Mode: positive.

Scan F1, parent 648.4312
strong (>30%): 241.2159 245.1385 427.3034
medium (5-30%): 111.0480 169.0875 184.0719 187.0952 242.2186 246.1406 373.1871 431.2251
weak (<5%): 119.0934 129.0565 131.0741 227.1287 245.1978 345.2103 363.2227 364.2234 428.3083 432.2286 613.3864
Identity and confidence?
Ion C33H62NO11+, likely [M+NH4]+ of C33H58O11; structure open. This ion alone may not settle the call. Retention time: 525 s.
Assigned peaks: 431.2251: C21H35O9+; 427.3034: C24H43O6+; 373.1871: C18H29O8+; 245.1385: C12H21O5+; 241.2159: C15H29O2+; 227.1287: C12H19O4+; 187.0952: C9H15O4+; 169.0875: C9H13O3+

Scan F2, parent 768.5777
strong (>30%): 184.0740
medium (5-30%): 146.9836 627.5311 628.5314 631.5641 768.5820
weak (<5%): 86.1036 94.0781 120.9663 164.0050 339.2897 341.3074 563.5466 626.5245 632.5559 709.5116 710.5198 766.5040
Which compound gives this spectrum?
Ion formula probably C40H83NO10P+. This scan alone may not settle the call. Retention time: 463 s.
Assigned peaks: 768.5820: C40H83NO10P+ precursor; 341.3074: C21H41O3+; 146.9836: C4H4O4P+

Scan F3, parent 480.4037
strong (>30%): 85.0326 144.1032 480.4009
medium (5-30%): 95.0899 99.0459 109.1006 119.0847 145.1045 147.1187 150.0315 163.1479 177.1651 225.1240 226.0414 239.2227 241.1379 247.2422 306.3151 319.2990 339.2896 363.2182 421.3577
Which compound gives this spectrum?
Ion formula probably C29H54NO4+. Retention time: 520 s.

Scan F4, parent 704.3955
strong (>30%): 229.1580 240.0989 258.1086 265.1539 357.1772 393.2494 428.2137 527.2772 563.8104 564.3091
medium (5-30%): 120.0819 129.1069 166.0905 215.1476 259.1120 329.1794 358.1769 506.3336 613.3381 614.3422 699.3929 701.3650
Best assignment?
Precursor loses C3H9NO2 to 613.3381. By mass alone: 120.0819 C8H10N+. Often a marker: 120.0819 (phenylalanine immonium); isomers are possible. Retention time: 255 s.

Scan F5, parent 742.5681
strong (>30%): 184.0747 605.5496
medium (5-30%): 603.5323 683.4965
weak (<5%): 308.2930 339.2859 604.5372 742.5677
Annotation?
Ion C42H81NO7P+, likely [M+H]+ of C42H80NO7P; structure open. This scan alone may not settle the call. Retention time: 482 s.
Assigned peaks: 742.5677: C42H81NO7P+ precursor; 683.4965: C39H72O7P+ (C3H9N lost); 605.5496: C39H73O4+; 603.5323: C39H71O4+

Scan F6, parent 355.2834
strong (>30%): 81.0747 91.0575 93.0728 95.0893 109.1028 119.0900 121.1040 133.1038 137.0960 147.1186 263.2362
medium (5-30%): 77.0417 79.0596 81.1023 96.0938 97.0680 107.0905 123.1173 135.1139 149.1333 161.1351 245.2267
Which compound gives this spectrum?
By mass alone: 149.1333 C11H17+, 123.1173 C9H15+. Retention time: 475 s.

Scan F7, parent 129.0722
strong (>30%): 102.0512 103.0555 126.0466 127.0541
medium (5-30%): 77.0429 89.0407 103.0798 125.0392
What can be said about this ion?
By mass alone: 103.0555 C8H7+. Retention time: 304 s.

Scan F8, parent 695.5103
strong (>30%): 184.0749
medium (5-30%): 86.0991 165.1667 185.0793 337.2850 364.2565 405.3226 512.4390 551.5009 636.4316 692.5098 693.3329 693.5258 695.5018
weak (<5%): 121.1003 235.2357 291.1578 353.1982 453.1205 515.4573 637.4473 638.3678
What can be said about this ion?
Probably SM 34:5;O2, C39H71N2O6P, as [M+H]+. Retention time: 545 s.
Assigned peaks: 121.1003: C9H13+

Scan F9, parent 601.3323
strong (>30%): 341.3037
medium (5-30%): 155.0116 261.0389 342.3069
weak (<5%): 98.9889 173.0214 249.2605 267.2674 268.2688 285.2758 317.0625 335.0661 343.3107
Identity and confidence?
Tentatively the lipid LPI 18:0 (C27H53O12P, [M+H]+). Retention time: 428 s.
Assigned peaks: 341.3037: C21H41O3+; 173.0214: C3H10O6P+; 155.0116: C3H8O5P+

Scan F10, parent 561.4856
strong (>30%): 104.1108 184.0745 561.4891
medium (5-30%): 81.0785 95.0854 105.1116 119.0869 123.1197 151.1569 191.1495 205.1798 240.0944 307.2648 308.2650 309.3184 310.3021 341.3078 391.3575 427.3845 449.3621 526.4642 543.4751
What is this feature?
Precursor loses H2O to 543.4751. By mass alone: 119.0869 C9H11+, 95.0854 C7H11+. Retention time: 517 s.

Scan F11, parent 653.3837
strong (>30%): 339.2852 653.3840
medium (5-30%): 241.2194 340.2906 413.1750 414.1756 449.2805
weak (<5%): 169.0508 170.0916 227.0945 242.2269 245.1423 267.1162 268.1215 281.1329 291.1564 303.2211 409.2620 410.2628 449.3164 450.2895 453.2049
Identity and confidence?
Ion C33H58NaO11+, likely [M+Na]+ of C33H58O11; structure open. This scan alone may not settle the call. Retention time: 529 s.
Assigned peaks: 653.3840: C33H58NaO11+ precursor; 409.2620: C23H37O6+; 339.2852: C19H40NaO3+

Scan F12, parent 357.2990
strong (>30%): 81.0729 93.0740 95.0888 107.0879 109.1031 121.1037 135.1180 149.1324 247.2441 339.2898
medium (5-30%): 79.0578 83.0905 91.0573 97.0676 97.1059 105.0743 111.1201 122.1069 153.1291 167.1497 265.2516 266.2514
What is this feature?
Ion C21H41O4+, likely [M+H]+ of C21H40O4; structure open. Some main peaks are unassigned, so the spectrum may be mixed. Retention time: 506 s.

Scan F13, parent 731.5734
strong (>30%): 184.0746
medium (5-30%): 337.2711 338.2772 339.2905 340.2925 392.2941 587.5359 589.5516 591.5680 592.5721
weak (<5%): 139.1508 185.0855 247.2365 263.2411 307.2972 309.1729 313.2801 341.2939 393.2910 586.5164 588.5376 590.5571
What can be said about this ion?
Ion formula probably C41H81NO7P+. The selected precursor is its M+1 isotope peak. Retention time: 466 s.

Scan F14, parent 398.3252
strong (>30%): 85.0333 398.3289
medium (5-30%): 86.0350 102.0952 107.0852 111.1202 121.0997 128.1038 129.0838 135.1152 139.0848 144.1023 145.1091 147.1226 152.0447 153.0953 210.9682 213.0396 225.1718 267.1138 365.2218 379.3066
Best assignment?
Ion formula C23H44NO4+; adduct and structure open. Some main peaks are unassigned, so the spectrum may be mixed. Retention time: 416 s.

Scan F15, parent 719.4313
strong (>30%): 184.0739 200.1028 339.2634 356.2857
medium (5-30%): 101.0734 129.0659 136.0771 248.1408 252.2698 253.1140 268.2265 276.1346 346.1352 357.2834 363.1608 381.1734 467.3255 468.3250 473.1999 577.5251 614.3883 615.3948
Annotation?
By mass alone: 136.0771 C8H10NO+. Retention time: 388 s.

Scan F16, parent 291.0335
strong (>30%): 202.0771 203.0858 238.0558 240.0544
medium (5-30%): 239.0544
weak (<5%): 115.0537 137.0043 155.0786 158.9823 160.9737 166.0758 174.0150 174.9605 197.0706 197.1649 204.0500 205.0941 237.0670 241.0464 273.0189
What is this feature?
Reads as metal adduct ion. Retention time: 259 s.

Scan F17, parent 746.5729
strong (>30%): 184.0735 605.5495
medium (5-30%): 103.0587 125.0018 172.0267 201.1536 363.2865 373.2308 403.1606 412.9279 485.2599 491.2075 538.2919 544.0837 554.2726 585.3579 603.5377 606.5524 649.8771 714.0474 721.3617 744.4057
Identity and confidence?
Ion formula probably C41H81NO8P+. Class: Glycerophospholipids. Retention time: 349 s.
Assigned peaks: 605.5495: C39H73O4+; 603.5377: C39H71O4+

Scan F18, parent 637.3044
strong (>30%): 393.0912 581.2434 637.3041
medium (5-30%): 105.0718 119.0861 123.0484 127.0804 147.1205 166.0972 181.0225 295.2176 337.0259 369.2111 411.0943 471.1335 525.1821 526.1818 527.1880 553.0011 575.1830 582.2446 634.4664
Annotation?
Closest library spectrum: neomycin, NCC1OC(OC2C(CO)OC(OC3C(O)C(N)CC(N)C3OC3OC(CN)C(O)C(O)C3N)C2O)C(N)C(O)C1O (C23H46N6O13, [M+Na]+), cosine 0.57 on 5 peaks; too weak to name it. Precursor loses C4H8 to 581.2434. By mass alone: 119.0861 C9H11+. Retention time: 519 s.

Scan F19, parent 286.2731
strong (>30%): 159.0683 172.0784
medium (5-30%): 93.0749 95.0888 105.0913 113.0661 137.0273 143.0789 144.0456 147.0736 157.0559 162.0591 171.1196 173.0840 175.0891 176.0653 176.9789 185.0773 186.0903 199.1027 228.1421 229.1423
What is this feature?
Ion formula probably C17H36NO2+. Some main peaks are unassigned, so the spectrum may be mixed. Retention time: 374 s.

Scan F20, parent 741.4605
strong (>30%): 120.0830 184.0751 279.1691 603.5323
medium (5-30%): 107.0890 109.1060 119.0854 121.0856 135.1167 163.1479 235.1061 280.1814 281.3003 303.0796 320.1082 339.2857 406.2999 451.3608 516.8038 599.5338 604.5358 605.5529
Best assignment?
By mass alone: 163.1479 C12H19+, 135.1167 C10H15+, 119.0854 C9H11+. Retention time: 449 s.

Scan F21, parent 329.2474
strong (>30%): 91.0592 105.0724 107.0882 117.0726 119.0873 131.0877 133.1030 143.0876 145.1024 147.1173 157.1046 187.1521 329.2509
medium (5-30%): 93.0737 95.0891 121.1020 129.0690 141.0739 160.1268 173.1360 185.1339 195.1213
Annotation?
Ion formula C22H33O2+; adduct and structure open. This scan alone may not settle the call. Some main peaks are unassigned, so the spectrum may be mixed. Retention time: 501 s.

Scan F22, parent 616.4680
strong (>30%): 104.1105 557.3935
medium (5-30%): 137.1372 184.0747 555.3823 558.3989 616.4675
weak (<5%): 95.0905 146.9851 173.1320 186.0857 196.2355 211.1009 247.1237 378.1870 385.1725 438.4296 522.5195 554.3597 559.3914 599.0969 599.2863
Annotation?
Probably LPC O-24:0, C32H68NO6P, as [M+Na]+. Retention time: 535 s.
Assigned peaks: 616.4675: C32H68NNaO6P+ precursor; 557.3935: C29H59NaO6P+ (C3H9N lost); 146.9851: C4H4O4P+

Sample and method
Sample origin: Homo sapiens
Mass spectrometer: maXis
This injection: extract: ethyl acetate and methanol; material: sputum; clinical group: cystic fibrosis; method: Bruker maXis Impact II, C18 reversed-phase LC-MS/MS
Title: Longitudinal CF Sputum Samples
Tags: Cystic Fibrosis
Accession: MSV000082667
